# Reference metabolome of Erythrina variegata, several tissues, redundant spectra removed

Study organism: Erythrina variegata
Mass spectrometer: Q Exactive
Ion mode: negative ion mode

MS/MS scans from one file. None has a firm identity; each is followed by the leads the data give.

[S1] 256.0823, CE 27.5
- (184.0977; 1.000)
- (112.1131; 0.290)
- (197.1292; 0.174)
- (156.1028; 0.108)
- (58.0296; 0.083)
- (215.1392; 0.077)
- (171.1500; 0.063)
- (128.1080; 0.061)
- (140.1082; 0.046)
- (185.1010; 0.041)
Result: Formula candidates: C11H14NO6-, score 0.88. The first would be C11H15NO6 as [M-H]-. Under C11H14NO6-: assigned ions: 184.0977 C9H14NO3-, 156.1028 C8H14NO2-. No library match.

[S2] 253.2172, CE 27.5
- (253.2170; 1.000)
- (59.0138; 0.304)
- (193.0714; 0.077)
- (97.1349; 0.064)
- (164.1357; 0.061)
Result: C16H29O2-; most likely C16H30O2 as [M-H]-. No structure assigned.
Possible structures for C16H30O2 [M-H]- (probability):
- 0.29 11Z-Tetradecenyl acetate, CCC=CCCCCCCCCCCOC(C)=O
- 0.03 12-methyltridec-11-enyl acetate, CC(=O)OCCCCCCCCCCC=C(C)C
- 0.68 not listed

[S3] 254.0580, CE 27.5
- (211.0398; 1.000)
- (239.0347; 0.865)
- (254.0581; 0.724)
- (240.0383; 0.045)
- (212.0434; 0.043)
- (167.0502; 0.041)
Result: Best ion formula, uncertain: C13H8N3O3-.
